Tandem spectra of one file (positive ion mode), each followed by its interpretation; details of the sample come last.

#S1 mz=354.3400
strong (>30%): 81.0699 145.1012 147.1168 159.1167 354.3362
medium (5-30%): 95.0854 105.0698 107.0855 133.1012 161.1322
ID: Low-mass fragments fit 147.1168 C11H15+, 145.1012 C11H13+, 133.1012 C10H13+, 107.0855 C8H11+, 105.0698 C8H9+, 95.0854 C7H11+, 81.0699 C6H9+. Observed at 3.9 min.

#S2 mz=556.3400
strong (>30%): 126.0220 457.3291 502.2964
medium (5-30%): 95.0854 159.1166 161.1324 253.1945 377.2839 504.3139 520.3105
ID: Low-mass fragments fit 161.1324 C12H17+, 159.1166 C12H15+, 95.0854 C7H11+. Observed at 3.9 min.

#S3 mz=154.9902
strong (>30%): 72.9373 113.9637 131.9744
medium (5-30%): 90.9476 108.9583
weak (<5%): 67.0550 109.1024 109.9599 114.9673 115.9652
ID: Likely inorganic or metal-containing ion. Confidence 0.80. Observed at 4.2 min.

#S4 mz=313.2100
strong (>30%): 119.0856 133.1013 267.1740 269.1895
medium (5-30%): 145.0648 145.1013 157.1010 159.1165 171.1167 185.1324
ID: Low-mass fragments fit 133.1013 C10H13+, 119.0856 C9H11+. Observed at 3.8 min.

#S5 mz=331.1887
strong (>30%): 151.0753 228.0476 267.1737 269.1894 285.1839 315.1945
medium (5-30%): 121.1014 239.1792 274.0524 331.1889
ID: Composition C20H27O4+; not identified further. Confidence 1.00. Observed at 3.9 min.
Fragment ions: 331.1889 precursor; 285.1839 C19H25O2+ (loss of CH2O2); 269.1894 C19H25O+ (loss of CH2O3); 267.1737 C19H23O+ (loss of CH2O2 + H2O); 239.1792 C18H23+ (loss of C2H4O4); 151.0753 C9H11O2+; 121.1014 C9H13+

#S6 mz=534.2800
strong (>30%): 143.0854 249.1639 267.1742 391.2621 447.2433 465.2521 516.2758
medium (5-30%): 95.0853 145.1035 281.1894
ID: Low-mass fragments fit 143.0854 C11H11+, 95.0853 C7H11+. Observed at 4.2 min.

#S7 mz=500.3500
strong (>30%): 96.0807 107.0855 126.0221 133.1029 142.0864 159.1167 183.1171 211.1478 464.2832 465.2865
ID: Low-mass fragments fit 159.1167 C12H15+, 107.0855 C8H11+, 96.0807 C6H10N+. Observed at 4.2 min.

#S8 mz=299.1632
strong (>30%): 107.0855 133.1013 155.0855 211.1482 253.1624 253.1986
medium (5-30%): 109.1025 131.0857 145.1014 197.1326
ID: Low-mass fragments fit 155.0855 C12H11+, 145.1014 C11H13+, 133.1013 C10H13+, 131.0857 C10H11+, 107.0855 C8H11+. Observed at 4.1 min.

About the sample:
Organism or sample type: Mus musculus
Mass spectrometer: Q Exactive
Study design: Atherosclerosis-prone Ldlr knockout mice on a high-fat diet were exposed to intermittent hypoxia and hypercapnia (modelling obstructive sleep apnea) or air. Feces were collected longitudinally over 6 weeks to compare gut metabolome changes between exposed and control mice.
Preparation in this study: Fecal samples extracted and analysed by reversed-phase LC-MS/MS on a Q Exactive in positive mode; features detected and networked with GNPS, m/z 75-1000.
This injection: genotype: Ldlr knockout; time: age 13.5 weeks; health: healthy; medium: high-fat diet; treatment: air (control); method: RPLC positive mode Q Exactive; material: feces
Project: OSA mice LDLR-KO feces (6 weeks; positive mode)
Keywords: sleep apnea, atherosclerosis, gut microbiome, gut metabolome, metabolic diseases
